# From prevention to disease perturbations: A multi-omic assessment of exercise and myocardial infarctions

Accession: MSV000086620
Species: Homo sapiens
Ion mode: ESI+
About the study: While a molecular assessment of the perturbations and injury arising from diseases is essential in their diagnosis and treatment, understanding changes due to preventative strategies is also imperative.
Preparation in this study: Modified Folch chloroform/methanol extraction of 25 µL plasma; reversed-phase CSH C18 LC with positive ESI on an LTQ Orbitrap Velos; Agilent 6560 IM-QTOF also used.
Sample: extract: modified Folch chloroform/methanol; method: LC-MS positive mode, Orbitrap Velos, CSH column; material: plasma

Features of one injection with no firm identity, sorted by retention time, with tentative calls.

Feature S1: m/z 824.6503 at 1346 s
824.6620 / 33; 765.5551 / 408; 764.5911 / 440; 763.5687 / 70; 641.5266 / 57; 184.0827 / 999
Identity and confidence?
Ion formula probably C48H91NO7P+. This scan alone may not settle the call.

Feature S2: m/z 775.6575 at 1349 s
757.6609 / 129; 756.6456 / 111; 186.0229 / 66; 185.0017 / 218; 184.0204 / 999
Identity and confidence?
Ion formula probably C44H90N2O6P+. What was isolated is the M+2 isotope of that ion.

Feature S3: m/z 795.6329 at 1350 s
795.6353 / 33 <C44H89N2NaO6P+ (precursor)>; 737.5650 / 160; 736.5612 / 438 <C41H80NNaO6P+ (C3H9N lost)>; 613.5728 / 344; 612.5689 / 999; 146.9818 / 152 <C2H5NaO4P+>
What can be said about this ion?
Likely formula C44H89N2O6P ([M+Na]+, ion C44H89N2NaO6P+). Estimated probability 0.78.

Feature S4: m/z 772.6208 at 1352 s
713.5468 / 72 <C41H78O7P+ (C3H9N lost)>; 712.5681 / 218; 631.5944 / 105; 504.3466 / 102 <C26H51NO6P+>; 184.0277 / 999 <C8H9O3P+•>
What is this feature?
Tentatively the lipid PC O-36:2 (C44H86NO7P, [M+H]+). This scan alone may not settle the call. Estimated probability 0.56.

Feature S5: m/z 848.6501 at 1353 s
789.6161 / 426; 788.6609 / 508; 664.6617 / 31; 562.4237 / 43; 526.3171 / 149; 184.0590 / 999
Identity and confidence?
Ion formula probably C50H91NO7P+. This scan alone may not settle the call.

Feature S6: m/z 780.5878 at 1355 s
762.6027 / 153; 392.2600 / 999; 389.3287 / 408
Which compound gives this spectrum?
The ion is C45H83NO7P+. This scan alone may not settle the call.

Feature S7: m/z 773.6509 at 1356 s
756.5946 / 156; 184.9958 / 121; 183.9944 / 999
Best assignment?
Ion formula probably C44H90N2O6P+.

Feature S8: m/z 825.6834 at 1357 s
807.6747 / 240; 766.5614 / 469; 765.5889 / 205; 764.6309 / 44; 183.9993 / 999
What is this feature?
The ion is C48H94N2O6P+. This scan alone may not settle the call.

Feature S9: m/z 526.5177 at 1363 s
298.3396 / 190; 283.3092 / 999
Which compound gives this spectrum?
The ion is C33H68NO3+. This scan alone may not settle the call.

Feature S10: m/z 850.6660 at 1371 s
850.6551 / 265; 791.5759 / 119; 790.5897 / 245 <C47H83O7P+•>; 184.0310 / 999
What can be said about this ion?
Probably PC O-42:5, C50H92NO7P, as [M+H]+. This scan alone may not settle the call. Estimated probability 0.75.

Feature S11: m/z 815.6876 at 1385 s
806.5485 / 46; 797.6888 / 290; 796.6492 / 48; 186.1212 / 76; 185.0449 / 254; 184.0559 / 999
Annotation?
Ion formula probably C47H94N2O6P+. What was isolated is the M+2 isotope of that ion.

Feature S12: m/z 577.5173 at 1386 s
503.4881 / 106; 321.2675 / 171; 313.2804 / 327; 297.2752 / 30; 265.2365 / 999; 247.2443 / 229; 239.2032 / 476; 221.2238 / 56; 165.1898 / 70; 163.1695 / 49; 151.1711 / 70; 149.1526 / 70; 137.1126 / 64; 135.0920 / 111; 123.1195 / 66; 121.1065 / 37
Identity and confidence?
Ion formula probably C37H69O4+. Some main peaks are unassigned, so the spectrum may be mixed.

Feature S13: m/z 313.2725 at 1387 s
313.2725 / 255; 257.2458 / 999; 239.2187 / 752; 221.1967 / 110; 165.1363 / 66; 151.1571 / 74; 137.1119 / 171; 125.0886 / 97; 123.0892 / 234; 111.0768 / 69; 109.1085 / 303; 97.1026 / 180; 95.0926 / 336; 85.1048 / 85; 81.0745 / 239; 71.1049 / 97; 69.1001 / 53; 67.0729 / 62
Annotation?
Ion formula probably C19H37O3+. Some main peaks are unassigned, so the spectrum may be mixed.

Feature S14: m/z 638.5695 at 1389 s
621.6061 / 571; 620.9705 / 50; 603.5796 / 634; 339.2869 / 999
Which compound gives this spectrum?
Ion formula probably C39H76NO5+. This scan alone may not settle the call. Some main peaks are unassigned, so the spectrum may be mixed.

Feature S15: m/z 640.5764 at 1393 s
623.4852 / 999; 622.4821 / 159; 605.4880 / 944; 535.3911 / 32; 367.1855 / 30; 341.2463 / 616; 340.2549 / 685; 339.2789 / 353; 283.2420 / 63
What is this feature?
Ion formula probably C39H76NO5+. What was isolated is the M+2 isotope of that ion.
